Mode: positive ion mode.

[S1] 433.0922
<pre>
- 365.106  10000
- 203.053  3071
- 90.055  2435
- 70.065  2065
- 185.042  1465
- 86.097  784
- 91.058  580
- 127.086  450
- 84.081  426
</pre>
Small ions: 90.055 C3H8NO2+, 86.097 C5H12N+, 70.065 C4H8N+. Often a marker: 70.065 (proline immonium); isomers are possible. Retention time: 0.6 min.

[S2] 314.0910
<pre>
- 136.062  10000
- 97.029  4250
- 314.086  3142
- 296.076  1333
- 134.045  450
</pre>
Ion formula probably C14H12N5O4+. Confidence 0.65. Retention time: 0.7 min.
Annotated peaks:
m/z 97.029 C5H5O2+
m/z 136.062 C5H6N5+
m/z 314.086 precursor

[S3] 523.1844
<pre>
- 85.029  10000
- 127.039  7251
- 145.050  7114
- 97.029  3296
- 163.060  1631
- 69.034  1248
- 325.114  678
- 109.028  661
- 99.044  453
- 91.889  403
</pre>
Candidate ion formulas, none certain: C22H35O12S+ (86% of fragment height). Small ions: 163.060 C6H11O5+, 145.050 C6H9O4+, 127.039 C6H7O3+, 109.028 C6H5O2+, 97.029 C5H5O2+, 85.029 C4H5O2+, 69.034 C4H5O+. Often a marker: 163.060 (hexose oxonium); isomers are possible. Retention time: 0.7 min.

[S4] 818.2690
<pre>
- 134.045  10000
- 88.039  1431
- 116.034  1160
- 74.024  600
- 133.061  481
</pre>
Small ions: 116.034 C4H6NO3+, 88.039 C3H6NO2+, 74.024 C2H4NO2+. Retention time: 0.7 min.

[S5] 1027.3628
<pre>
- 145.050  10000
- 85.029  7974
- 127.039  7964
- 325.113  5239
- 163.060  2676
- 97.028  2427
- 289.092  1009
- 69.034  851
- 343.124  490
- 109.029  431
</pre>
Small ions: 163.060 C6H11O5+, 145.050 C6H9O4+, 127.039 C6H7O3+, 97.028 C5H5O2+, 85.029 C4H5O2+, 69.034 C4H5O+. Often a marker: 163.060 (hexose oxonium); isomers are possible. Retention time: 0.7 min.

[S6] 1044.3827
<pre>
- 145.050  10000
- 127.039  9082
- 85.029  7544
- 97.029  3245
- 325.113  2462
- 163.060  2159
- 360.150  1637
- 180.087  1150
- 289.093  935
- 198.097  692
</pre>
Small ions: 163.060 C6H11O5+, 145.050 C6H9O4+, 127.039 C6H7O3+, 97.029 C5H5O2+, 85.029 C4H5O2+. Often a marker: 163.060 (hexose oxonium); isomers are possible. Retention time: 0.7 min.

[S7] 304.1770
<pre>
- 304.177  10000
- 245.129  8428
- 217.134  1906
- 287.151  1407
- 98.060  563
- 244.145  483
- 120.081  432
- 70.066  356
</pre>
Tentatively N=C(N)NCCCC1NC(=O)C(Cc2ccccc2)NC1=O or a related isomer (C15H21N5O2, [M+H]+). Likely class: Carboxylic acids and derivatives. Confidence 0.55. Retention time: 1.2 min.
Annotated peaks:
m/z 70.066 C4H8N+
m/z 98.060 C5H8NO+
m/z 120.081 C8H10N+
m/z 217.134 C13H17N2O+ (loss of C2H5N3O)
m/z 244.145 C14H18N3O+ (loss of CH4N2O)
m/z 245.129 C14H17N2O2+ (loss of CH5N3)
m/z 287.151 C15H19N4O2+ (loss of NH3)
m/z 304.177 precursor
Ranked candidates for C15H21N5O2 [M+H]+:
N=C(N)NCCCC1NC(=O)C(Cc2ccccc2)NC1=O 55%
not listed 45%

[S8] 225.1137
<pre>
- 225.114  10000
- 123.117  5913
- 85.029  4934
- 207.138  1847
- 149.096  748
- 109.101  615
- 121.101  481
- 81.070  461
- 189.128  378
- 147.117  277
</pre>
Small ions: 149.096 C10H13O+, 123.117 C9H15+, 121.101 C9H13+, 109.101 C8H13+, 85.029 C4H5O2+, 81.070 C6H9+. Retention time: 4.4 min.

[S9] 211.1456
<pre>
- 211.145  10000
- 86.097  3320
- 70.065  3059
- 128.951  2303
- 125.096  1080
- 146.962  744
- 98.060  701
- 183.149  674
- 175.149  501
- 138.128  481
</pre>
Small ions: 138.128 C9H16N+, 125.096 C8H13O+, 98.060 C5H8NO+, 86.097 C5H12N+, 70.065 C4H8N+. Often a marker: 86.097 (leucine or isoleucine immonium), 70.065 (proline immonium); isomers are possible. Retention time: 4.5 min.

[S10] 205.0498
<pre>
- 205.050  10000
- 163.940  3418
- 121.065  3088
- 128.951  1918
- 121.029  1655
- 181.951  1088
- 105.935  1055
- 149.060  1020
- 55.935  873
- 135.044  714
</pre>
Composition C11H9O4+; not identified further. A better scan would help confirm this. Retention time: 4.9 min.

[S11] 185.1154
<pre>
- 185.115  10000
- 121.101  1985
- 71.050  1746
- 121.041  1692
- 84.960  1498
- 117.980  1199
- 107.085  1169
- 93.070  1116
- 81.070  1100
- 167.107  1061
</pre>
Likely inorganic or metal-containing ion. A better scan would help confirm this. Confidence 0.78. Retention time: 5.0 min.

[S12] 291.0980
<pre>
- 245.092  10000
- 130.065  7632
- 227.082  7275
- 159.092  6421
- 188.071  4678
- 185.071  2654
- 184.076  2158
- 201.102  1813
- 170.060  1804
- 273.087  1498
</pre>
Tentatively Malonyltryptophan, O=C(O)CC(=O)NC(Cc1c[nH]c2ccccc12)C(=O)O (C14H14N2O5, [M+H]+). Likely class: Carboxylic acids and derivatives. Confidence 0.68. Retention time: 5.2 min.
Annotated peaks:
m/z 130.065 C9H8N+
m/z 159.092 C10H11N2+
m/z 170.060 C11H8NO+
m/z 184.076 C12H10NO+
m/z 185.071 C11H9N2O+
m/z 188.071 C11H10NO2+
m/z 201.102 C12H13N2O+ (loss of C2H2O4)
m/z 227.082 C13H11N2O2+ (loss of CH2O2 + H2O)
m/z 245.092 C13H13N2O3+ (loss of CH2O2)
m/z 273.087 C14H13N2O4+ (loss of H2O)
Ranked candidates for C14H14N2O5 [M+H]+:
Malonyltryptophan, O=C(O)CC(=O)NC(Cc1c[nH]c2ccccc12)C(=O)O 68%
not listed 32%

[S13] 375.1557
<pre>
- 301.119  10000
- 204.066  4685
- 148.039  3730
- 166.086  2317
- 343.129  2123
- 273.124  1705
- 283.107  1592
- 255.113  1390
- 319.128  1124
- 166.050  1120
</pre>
C19H23N2O6+; most likely C19H22N2O6 as [M+H]+. No structure assigned. Confidence 0.86. Retention time: 5.8 min.
Annotated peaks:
m/z 148.039 C8H6NO2+
m/z 166.050 C8H8NO3+
m/z 166.086 C9H12NO2+
m/z 204.066 C11H10NO3+
m/z 255.113 C15H15N2O2+
m/z 273.124 C15H17N2O3+
m/z 283.107 C16H15N2O3+ (loss of C3H8O3)
m/z 301.119 C16H17N2O4+ (loss of C3H6O2)
m/z 319.128 C16H19N2O5+ (loss of C3H4O)
m/z 343.129 C18H19N2O5+ (loss of CH4O)

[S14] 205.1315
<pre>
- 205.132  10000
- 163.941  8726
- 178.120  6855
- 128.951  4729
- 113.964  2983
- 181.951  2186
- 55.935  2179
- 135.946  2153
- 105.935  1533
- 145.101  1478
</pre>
Composition C10H18N2NaO+; not identified further. Another ion of the same compound would help confirm this. Some main peaks are unassigned, so the spectrum may be mixed. Retention time: 5.8 min.

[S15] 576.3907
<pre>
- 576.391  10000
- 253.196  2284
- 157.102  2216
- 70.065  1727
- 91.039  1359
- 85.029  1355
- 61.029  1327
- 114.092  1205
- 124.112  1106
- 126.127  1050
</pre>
Tentatively 3beta-{O-glucopyranosyloxy}-22alphaN-spirosol-5-ene, CC1CCC2(NC1)OC1CC3C4CC=C5CC(OC6OC(CO)C(O)C(O)C6O)CCC5(C)C4CCC3(C)C1C2C or a related isomer (C33H53NO7, [M+H]+). Likely class: Steroids and steroid derivatives. Confidence 0.56. Retention time: 6.4 min.
Annotated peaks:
m/z 61.029 C2H5O2+
m/z 70.065 C4H8N+
m/z 85.029 C4H5O2+
m/z 91.039 C3H7O3+
m/z 114.092 C6H12NO+
m/z 124.112 C8H14N+
m/z 126.127 C8H16N+
m/z 157.102 C12H13+
m/z 253.196 C19H25+
m/z 576.391 precursor
Ranked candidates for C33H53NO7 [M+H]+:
3beta-{O-glucopyranosyloxy}-22alphaN-spirosol-5-ene, CC1CCC2(NC1)OC1CC3C4CC=C5CC(OC6OC(CO)C(O)C(O)C6O)CCC5(C)C4CCC3(C)C1C2C 56%
CC1CC(O)C2C(C)C3C(CC4C5CC=C6CC(OC7OC(CO)C(O)C(O)C7O)CCC6(C)C5CCC43C)N2C1 4%
not listed 40%

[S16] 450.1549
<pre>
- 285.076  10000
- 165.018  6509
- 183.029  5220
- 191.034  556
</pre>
Candidate ion formulas, none certain: C25H24NO7+ (100% of fragment height). Under C25H24NO7+: fragment formulas: 285.076 C16H13O5+, 191.034 C10H7O4+, 183.029 C8H7O5+, 165.018 C8H5O4+. Retention time: 6.7 min.

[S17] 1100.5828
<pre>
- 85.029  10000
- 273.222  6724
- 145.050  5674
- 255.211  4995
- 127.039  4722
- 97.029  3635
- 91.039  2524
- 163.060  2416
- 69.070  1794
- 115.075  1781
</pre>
Tentatively CC(CCC1(O)OC2CC3C4CCC5CC(OC6OC(CO)C(O)C(O)C6OC6OC(CO)C(OC7OC(CO)C(O)C(O)C7O)C(O)C6O)CCC5(C)C4CCC3(C)C2C1C)COC1OC(CO)C(O)C(O)C1O or a related isomer (C51H86O24, [M+NH4]+). Likely class: Steroids and steroid derivatives. Confidence 0.53. Retention time: 6.9 min.
Annotated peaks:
m/z 69.070 C5H9+
m/z 85.029 C4H5O2+
m/z 91.039 C3H7O3+
m/z 97.029 C5H5O2+
m/z 115.075 C6H11O2+
m/z 127.039 C6H7O3+
m/z 145.050 C6H9O4+
m/z 163.060 C6H11O5+
m/z 255.211 C19H27+
m/z 273.222 C19H29O+
Ranked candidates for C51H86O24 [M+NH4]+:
CC(CCC1(O)OC2CC3C4CCC5CC(OC6OC(CO)C(OC7OC(CO)C(O)C(O)C7O)C(O)C6OC6OC(CO)C(O)C(O)C6O)CCC5(C)C4CCC3(C)C2C1C)COC1OC(CO)C(O)C(O)C1O 11%
CC(CCC1(O)OC2CC3C4CCC5CC(OC6OC(CO)C(O)C(O)C6OC6OC(CO)C(OC7OC(CO)C(O)C(O)C7O)C(O)C6O)CCC5(C)C4CCC3(C)C2C1C)COC1OC(CO)C(O)C(O)C1O 8%
Tomatoside A, CC(CCC1(O)OC2CC3C4CCC5CC(OC6OC(CO)C(OC7OC(CO)C(O)C(O)C7OC7OC(CO)C(O)C(O)C7O)C(O)C6O)CCC5(C)C4CCC3(C)C2C1C)COC1OC(CO)C(O)C(O)C1O 5%
CC(CCC1(O)OC2CC3C4CCC5CC(OC6OC(CO)C(OC7OC(CO)C(O)C(O)C7O)C(OC7OC(CO)C(O)C(O)C7O)C6O)CCC5(C)C4CCC3(C)C2C1C)COC1OC(CO)C(O)C(O)C1O 4%
CC(CCC1(O)OC2CC3C4CCC5CC(OC6OC(CO)C(OC7OC(CO)C(OC8OC(CO)C(O)C(O)C8O)C(O)C7O)C(O)C6O)CCC5(C)C4CCC3(C)C2C1C)COC1OC(CO)C(O)C(O)C1O 4%
not listed 68%

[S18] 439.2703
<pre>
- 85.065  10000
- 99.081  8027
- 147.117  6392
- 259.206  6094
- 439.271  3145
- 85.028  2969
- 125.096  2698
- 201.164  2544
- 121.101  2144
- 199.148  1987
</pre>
Ion formula probably C24H39O7+. Confidence 0.87. Retention time: 6.9 min.
Annotated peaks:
m/z 85.028 C4H5O2+
m/z 85.065 C5H9O+
m/z 99.081 C6H11O+
m/z 121.101 C9H13+
m/z 125.096 C8H13O+
m/z 147.117 C11H15+
m/z 199.148 C15H19+
m/z 201.164 C15H21+
m/z 259.206 C18H27O+
m/z 439.271 precursor

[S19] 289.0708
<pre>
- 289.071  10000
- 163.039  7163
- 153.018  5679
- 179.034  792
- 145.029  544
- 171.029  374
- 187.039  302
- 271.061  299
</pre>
Likely Eriodictyol, O=C1CC(c2ccc(O)c(O)c2)Oc2cc(O)cc(O)c21 or a close isomer (C15H12O6, [M+H]+). Likely class: Linear 1,3-diarylpropanoids. Confidence 0.89. Retention time: 7.0 min.
Annotated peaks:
m/z 145.029 C9H5O2+
m/z 153.018 C7H5O4+
m/z 163.039 C9H7O3+
m/z 171.029 C7H7O5+
m/z 179.034 C9H7O4+
m/z 187.039 C11H7O3+
m/z 271.061 C15H11O5+ (loss of H2O)
m/z 289.071 precursor
Ranked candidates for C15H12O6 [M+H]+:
Eriodictyol, O=C1CC(c2ccc(O)c(O)c2)Oc2cc(O)cc(O)c21 47%
2',3,4,4',6'-pentahydroxychalcone, O=C(C=Cc1ccc(O)c(O)c1)c1c(O)cc(O)cc1O 22%
not listed 31%

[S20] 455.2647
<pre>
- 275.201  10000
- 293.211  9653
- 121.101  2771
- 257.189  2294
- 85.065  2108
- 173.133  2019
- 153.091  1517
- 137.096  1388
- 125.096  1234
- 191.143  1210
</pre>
C24H39O8+; most likely C24H38O8 as [M+H]+. No structure assigned. Confidence 0.71. Retention time: 7.0 min.
Annotated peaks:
m/z 85.065 C5H9O+
m/z 121.101 C9H13+
m/z 125.096 C8H13O+
m/z 137.096 C9H13O+
m/z 153.091 C9H13O2+
m/z 173.133 C13H17+
m/z 191.143 C13H19O+
m/z 275.201 C18H27O2+
m/z 293.211 C18H29O3+

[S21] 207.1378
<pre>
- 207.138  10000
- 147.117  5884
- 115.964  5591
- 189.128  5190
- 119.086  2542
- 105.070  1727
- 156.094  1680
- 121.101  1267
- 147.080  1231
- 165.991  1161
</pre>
C13H19O2+; most likely C13H18O2 as [M+H]+. No structure assigned. Confidence 0.75. Retention time: 7.7 min.
Annotated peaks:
m/z 105.070 C8H9+
m/z 119.086 C9H11+ (loss of C4H8O2)
m/z 121.101 C9H13+ (loss of C4H6O2)
m/z 147.080 C10H11O+ (loss of C3H8O)
m/z 147.117 C11H15+ (loss of C2H4O2)
m/z 156.094 C12H12+•
m/z 189.128 C13H17O+ (loss of H2O)
m/z 207.138 precursor
Ranked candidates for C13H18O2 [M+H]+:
CC1=CCC2(O1)C(C)=CC(=O)CC2(C)C 3%
4-Oxo-b-ionone, CC(=O)C=CC1=C(C)C(=O)CCC1(C)C 3%
3,5,5-trimethyl-4-[(E)-3-oxobut-1-enyl]cyclohex-2-en-1-one, CC(=O)C=CC1C(C)=CC(=O)CC1(C)C 3%
C=C1C=CCC(C)(C)C1(O)C=CC(C)=O 3%
not listed 88%

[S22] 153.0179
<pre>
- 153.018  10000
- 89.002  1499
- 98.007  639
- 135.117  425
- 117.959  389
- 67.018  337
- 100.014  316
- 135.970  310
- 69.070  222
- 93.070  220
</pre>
Ion formula probably C7H5O4+. The call may need more than this one scan. Retention time: 7.8 min.

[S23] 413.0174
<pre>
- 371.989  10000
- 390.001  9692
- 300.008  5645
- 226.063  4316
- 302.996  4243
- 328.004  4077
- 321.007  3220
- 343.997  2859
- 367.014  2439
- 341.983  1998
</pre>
No annotation. Retention time: 7.8 min.

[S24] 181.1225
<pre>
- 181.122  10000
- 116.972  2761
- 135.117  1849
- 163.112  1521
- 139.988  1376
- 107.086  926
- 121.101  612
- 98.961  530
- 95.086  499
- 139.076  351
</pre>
[M+H]+ of C11H16O2, probably Dihydroactinidiolide, CC1(C)CCCC2(C)OC(=O)C=C12. Confidence 0.84. Retention time: 8.0 min.
Annotated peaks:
m/z 95.086 C7H11+ (loss of C4H6O2)
m/z 107.086 C8H11+ (loss of C3H6O2)
m/z 121.101 C9H13+ (loss of C2H4O2)
m/z 135.117 C10H15+ (loss of CH2O2)
m/z 139.076 C8H11O2+ (loss of C3H6)
m/z 163.112 C11H15O+ (loss of H2O)
m/z 181.122 precursor
Ranked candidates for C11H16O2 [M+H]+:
Dihydroactinidiolide, CC1(C)CCCC2(C)OC(=O)C=C12 84%
not listed 16%

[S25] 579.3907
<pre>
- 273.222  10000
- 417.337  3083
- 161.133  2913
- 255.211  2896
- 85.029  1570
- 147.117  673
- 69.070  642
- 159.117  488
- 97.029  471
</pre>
Likely Timosaponin a1, CC1CCC2(OC1)OC1CC3C4CCC5CC(OC6OC(CO)C(O)C(O)C6O)CCC5(C)C4CCC3(C)C1C2C or a close isomer (C33H54O8, [M+H]+). Confidence 0.90. Retention time: 8.1 min.
Annotated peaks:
m/z 69.070 C5H9+
m/z 85.029 C4H5O2+
m/z 97.029 C5H5O2+
m/z 147.117 C11H15+
m/z 159.117 C12H15+
m/z 161.133 C12H17+
m/z 255.211 C19H27+
m/z 273.222 C19H29O+
m/z 417.337 C27H45O3+
Ranked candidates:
Timosaponin a1, CC1CCC2(OC1)OC1CC3C4CCC5CC(OC6OC(CO)C(O)C(O)C6O)CCC5(C)C4CCC3(C)C1C2C as [M+H]+ 25%
Asparagoside B, CC(CCC1(O)OC2CC3C4CCC5CC(O)CCC5(C)C4CCC3(C)C2C1C)COC1OC(CO)C(O)C(O)C1O as [M+H-H2O]+ 5%
CC1CCC2(OC1)OC1CC3C4CCC5CC(OC(O)C(O)=C(O)C(O)CCO)CCC5(C)C4CCC3(C)C1C2C as [M+H]+ 3%
not listed 67%

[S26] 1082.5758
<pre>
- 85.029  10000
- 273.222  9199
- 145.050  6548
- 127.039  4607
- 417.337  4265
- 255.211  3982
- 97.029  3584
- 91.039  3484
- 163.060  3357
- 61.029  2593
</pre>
Tentatively CC1CCC2(OC1)OC1CC3C4CCC5CC(OC6OC(CO)C(OC7OC(COC8OC(CO)C(O)C(O)C8O)C(O)C(O)C7OC7OC(CO)C(O)C(O)C7O)C(O)C6O)CCC5(C)C4CCC3(C)C1C2C or a related isomer (C51H84O23, [M+NH4]+). Likely class: Steroids and steroid derivatives. Confidence 0.53. Retention time: 8.2 min.
Annotated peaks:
m/z 61.029 C2H5O2+
m/z 85.029 C4H5O2+
m/z 91.039 C3H7O3+
m/z 97.029 C5H5O2+
m/z 127.039 C6H7O3+
m/z 145.050 C6H9O4+
m/z 163.060 C6H11O5+
m/z 255.211 C19H27+
m/z 273.222 C19H29O+
m/z 417.337 C27H45O3+

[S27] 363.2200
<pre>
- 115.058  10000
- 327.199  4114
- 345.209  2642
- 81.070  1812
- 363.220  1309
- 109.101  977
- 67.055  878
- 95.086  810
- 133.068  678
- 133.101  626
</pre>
Candidate ion formulas, none certain: C18H35O5S+ (100% of fragment height). If right, neutral C18H34O5S, [M+H]+. Under C18H35O5S+: fragment formulas: 345.209 C18H33O4S+, 327.199 C18H31O3S+, 133.101 C10H13+, 133.068 C6H13OS+, 115.058 C6H11S+, 109.101 C8H13+, 95.086 C7H11+, 81.070 C6H9+, 67.055 C5H7+. Neutral losses: H2O to 345.209, 2 H2O to 327.199. Retention time: 8.2 min.

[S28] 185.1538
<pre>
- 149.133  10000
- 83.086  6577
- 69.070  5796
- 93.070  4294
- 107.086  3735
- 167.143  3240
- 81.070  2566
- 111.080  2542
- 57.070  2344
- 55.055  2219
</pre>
Likely delta-Undecalactone, CCCCCCC1CCCC(=O)O1 or a close isomer (C11H20O2, [M+H]+). Confidence 0.78. Retention time: 8.4 min.
Annotated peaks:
m/z 55.055 C4H7+
m/z 57.070 C4H9+
m/z 69.070 C5H9+
m/z 81.070 C6H9+
m/z 83.086 C6H11+
m/z 93.070 C7H9+ (loss of C4H12O2)
m/z 107.086 C8H11+ (loss of C3H10O2)
m/z 111.080 C7H11O+ (loss of C4H10O)
m/z 149.133 C11H17+ (loss of 2 H2O)
m/z 167.143 C11H19O+ (loss of H2O)
Ranked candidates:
delta-Undecalactone, CCCCCCC1CCCC(=O)O1 as [M+H]+ 31%
11-hydroxyundecanoic acid, O=C(O)CCCCCCCCCCO as [M+H-H2O]+ 6%
CCCCCCC1(C)CCC(=O)O1 as [M+H]+ 4%
not listed 59%

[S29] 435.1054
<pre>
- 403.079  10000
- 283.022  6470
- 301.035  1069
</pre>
Ion formula probably C22H20NaO8+. Confidence 0.78. Retention time: 8.7 min.
Annotated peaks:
m/z 283.022 C13H8NaO6+
m/z 301.035 C15H9O7+
m/z 403.079 C21H16NaO7+ (loss of CH4O)

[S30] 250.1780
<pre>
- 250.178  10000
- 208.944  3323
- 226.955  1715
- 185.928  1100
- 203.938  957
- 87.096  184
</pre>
Likely inorganic or metal-containing ion. Confidence 0.80. Retention time: 8.7 min.

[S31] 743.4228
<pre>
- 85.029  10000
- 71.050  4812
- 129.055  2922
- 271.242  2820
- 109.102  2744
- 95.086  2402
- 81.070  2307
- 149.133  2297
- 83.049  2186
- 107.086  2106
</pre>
C38H63O14+; most likely C38H62O14 as [M+H]+. No structure assigned. Likely class: Prenol lipids. Confidence 0.79. Retention time: 9.0 min.
Annotated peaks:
m/z 71.050 C4H7O+
m/z 81.070 C6H9+
m/z 83.049 C5H7O+
m/z 85.029 C4H5O2+
m/z 95.086 C7H11+
m/z 107.086 C8H11+
m/z 109.102 C8H13+
m/z 129.055 C6H9O3+
m/z 149.133 C11H17+
m/z 271.242 C20H31+

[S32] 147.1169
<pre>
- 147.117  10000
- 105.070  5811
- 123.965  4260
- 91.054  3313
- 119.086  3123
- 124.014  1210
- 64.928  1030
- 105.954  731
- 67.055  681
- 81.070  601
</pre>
Ion formula probably C11H15+. Confidence 0.89. Retention time: 9.6 min.
Annotated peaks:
m/z 67.055 C5H7+ (loss of C6H8)
m/z 81.070 C6H9+ (loss of C5H6)
m/z 91.054 C7H7+ (loss of C4H8)
m/z 105.070 C8H9+ (loss of C3H6)
m/z 119.086 C9H11+ (loss of C2H4)
m/z 147.117 precursor

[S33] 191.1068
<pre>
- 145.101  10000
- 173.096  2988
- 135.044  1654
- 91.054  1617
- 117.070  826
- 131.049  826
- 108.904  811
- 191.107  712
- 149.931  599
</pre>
[M+H]+ of C12H14O2, probably Butylphthalide, CCCCC1OC(=O)c2ccccc21. Likely class: Benzofurans. Confidence 0.73. Retention time: 9.9 min.
Annotated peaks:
m/z 91.054 C7H7+ benzyl/tropylium
m/z 117.070 C9H9+ (loss of C3H6O2)
m/z 131.049 C9H7O+ (loss of C3H8O)
m/z 135.044 C8H7O2+ from *C1OC(=O)c2ccccc21
m/z 145.101 C11H13+ (loss of CH2O2)
m/z 173.096 C12H13O+ (loss of H2O)
m/z 191.107 precursor
Ranked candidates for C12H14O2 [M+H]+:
Butylphthalide, CCCCC1OC(=O)c2ccccc21 73%
not listed 27%

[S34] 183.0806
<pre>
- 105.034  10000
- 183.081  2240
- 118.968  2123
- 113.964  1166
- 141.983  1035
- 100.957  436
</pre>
[M+H]+ of C13H10O, probably Benzophenone, O=C(c1ccccc1)c1ccccc1. Likely class: Benzene and substituted derivatives. A better scan would help confirm this. Confidence 0.79. Retention time: 10.0 min.
Annotated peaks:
m/z 105.034 C7H5O+ benzoyl
m/z 183.081 precursor
Ranked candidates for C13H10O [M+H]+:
Benzophenone, O=C(c1ccccc1)c1ccccc1 79%
1-phenylhepta-3,5-diyn-1-one, CC#CC#CCC(=O)c1ccccc1 3%
not listed 18%

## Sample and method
Mass spectrometer: Q Exactive
Extract: methanol-water 1:1
Method: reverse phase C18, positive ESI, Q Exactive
Material: Ketchup
Dataset: Burger ingredients common human diet
